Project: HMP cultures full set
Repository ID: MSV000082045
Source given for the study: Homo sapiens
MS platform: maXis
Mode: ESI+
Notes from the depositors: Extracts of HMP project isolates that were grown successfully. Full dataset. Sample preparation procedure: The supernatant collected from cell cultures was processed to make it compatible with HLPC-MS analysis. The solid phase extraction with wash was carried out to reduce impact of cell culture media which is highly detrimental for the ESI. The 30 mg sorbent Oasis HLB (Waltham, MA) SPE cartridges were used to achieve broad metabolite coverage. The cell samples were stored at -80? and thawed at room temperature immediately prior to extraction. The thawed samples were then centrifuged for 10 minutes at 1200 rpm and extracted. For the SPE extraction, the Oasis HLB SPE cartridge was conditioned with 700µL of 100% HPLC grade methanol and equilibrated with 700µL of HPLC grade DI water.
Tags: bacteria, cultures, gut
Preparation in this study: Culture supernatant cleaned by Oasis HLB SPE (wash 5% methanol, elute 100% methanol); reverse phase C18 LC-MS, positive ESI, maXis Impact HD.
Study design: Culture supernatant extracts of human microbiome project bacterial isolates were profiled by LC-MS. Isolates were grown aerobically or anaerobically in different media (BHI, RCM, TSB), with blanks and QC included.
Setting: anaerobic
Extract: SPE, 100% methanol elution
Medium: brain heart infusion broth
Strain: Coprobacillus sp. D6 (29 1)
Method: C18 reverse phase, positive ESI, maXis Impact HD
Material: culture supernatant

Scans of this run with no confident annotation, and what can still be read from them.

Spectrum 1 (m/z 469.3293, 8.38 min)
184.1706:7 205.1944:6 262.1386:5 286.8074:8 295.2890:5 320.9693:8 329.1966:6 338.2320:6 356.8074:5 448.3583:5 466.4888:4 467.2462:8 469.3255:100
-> The ion is C28H46NaO4+. Another ion of the same compound would help confirm this.

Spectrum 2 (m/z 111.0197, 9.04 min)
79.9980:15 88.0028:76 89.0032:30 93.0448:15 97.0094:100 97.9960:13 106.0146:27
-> Ion formula probably C2H8O3P+. A better scan would help confirm this. Some main peaks are unassigned, so the spectrum may be mixed.

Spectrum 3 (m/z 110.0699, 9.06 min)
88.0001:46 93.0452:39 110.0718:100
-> Ion formula probably C5H8N3+.

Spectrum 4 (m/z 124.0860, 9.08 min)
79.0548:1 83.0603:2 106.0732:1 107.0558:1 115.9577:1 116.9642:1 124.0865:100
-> Ion formula probably C6H10N3+.

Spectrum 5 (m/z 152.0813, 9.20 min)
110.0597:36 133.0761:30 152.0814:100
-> Ion formula probably C7H10N3O+. A better scan would help confirm this. (p = 0.51).
Structure candidates for C7H9N3O [M+H]+, most likely first: 2-amino-6,7-dihydro-5H-cyclopenta[d]pyrimidin-4-ol, Nc1nc(O)c2c(n1)CCC2 0.05; 1,2,3,4-tetrahydropyrido[4,3-d]pyrimidin-2-ol, OC1NCc2cnccc2N1 0.05; Nc1cccc(N)c1NC=O (in silico) 0.03; not listed 0.87
Assigned peaks: 152.0814 = precursor; 110.0597 = C6H8NO+ (CH2N2 lost)

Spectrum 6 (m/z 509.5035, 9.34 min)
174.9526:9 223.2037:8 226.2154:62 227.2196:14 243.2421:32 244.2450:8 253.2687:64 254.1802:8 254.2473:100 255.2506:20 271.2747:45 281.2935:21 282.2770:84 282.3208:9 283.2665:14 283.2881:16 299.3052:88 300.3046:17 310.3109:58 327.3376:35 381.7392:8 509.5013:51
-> Likely formula C32H64N2O2 ([M+H]+, ion C32H65N2O2+). A better scan would help confirm this. (p = 0.89).
Structure candidates for C32H64N2O2 [M+H]+, most likely first: N-[2-(tetradecanoylamino)ethyl]hexadecanamide, CCCCCCCCCCCCCCCC(=O)NCCNC(=O)CCCCCCCCCCCCC 0.45; not listed 0.55
Assigned peaks: 509.5013 = precursor; 327.3376 = C20H43N2O+; 310.3109 = C20H40NO+; 299.3052 = C18H39N2O+; 282.2770 = C18H36NO+; 281.2935 = C18H37N2+; 271.2747 = C16H35N2O+; 254.2473 = C16H32NO+; 243.2421 = C14H31N2O+; 226.2154 = C14H28NO+; 223.2037 = C15H27O+

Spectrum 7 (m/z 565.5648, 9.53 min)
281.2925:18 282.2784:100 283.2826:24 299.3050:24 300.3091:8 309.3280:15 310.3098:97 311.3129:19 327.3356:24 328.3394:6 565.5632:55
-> Likely N-[2-(hexadecanoylamino)ethyl]octadecanamide, CCCCCCCCCCCCCCCCCC(=O)NCCNC(=O)CCCCCCCCCCCCCCC or a close isomer (C36H72N2O2, [M+H]+). (p = 0.72).
Structure candidates for C36H72N2O2 [M+H]+, most likely first: N-[2-(hexadecanoylamino)ethyl]octadecanamide, CCCCCCCCCCCCCCCCCC(=O)NCCNC(=O)CCCCCCCCCCCCCCC 0.72; not listed 0.28
Assigned peaks: 565.5632 = precursor; 327.3356 = C20H43N2O+; 310.3098 = C20H40NO+; 299.3050 = C18H39N2O+; 282.2784 = C18H36NO+; 281.2925 = C18H37N2+

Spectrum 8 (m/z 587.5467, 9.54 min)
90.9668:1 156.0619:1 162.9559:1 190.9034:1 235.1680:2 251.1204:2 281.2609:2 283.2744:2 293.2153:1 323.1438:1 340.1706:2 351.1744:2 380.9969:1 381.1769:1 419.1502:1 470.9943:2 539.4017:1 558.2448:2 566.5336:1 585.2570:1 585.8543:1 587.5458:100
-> The ion is C36H72N2NaO2+. Another ion of the same compound would help confirm this.

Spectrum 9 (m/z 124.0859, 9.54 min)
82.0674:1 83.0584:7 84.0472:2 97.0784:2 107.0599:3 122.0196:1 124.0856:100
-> The ion is C6H10N3+. A better scan would help confirm this.

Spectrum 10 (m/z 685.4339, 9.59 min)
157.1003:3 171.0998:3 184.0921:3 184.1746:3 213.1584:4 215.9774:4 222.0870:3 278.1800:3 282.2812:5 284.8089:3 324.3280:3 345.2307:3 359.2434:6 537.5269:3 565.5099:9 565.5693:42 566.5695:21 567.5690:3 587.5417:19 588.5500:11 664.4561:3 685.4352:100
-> Ion formula probably C42H63NaO4P+. A better scan would help confirm this.

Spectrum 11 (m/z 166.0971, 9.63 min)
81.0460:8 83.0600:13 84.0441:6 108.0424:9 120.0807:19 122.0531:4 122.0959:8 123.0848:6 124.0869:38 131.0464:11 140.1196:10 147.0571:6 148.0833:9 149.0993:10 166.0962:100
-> Likely formula C8H11N3O ([M+H]+, ion C8H12N3O+).

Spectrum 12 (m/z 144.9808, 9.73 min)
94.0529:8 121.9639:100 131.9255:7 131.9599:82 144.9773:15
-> Ion formula probably C2H7ClO3P+. Some main peaks are unassigned, so the spectrum may be mixed.

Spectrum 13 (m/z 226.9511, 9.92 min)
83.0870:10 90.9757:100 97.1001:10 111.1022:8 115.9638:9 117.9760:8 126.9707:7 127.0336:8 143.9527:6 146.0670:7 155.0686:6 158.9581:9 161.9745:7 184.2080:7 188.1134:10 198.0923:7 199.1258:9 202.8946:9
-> Likely salt cluster ion: C3HO4F3Na3+. A better scan would help confirm this. (p = 0.95)

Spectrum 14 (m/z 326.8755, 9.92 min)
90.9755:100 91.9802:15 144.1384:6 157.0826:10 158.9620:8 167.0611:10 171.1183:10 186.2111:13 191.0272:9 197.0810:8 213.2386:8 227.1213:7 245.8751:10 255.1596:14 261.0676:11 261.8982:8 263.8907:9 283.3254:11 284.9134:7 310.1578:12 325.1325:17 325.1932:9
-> Likely salt cluster ion: C2H4O4Cl2F3Na3K+. A better scan would help confirm this. (p = 0.95)

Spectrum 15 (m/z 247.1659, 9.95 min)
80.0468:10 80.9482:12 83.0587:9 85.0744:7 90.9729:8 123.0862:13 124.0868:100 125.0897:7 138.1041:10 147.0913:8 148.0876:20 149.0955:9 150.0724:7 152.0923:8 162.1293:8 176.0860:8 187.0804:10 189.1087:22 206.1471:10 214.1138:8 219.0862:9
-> Ion formula probably C12H19N6+. A better scan would help confirm this. (p = 0.86).
Assigned peaks: 152.0923 = C6H10N5+ (C6H9N lost); 148.0876 = C8H10N3+ (C4H9N3 lost); 147.0913 = C9H11N2+; 124.0868 = C6H10N3+
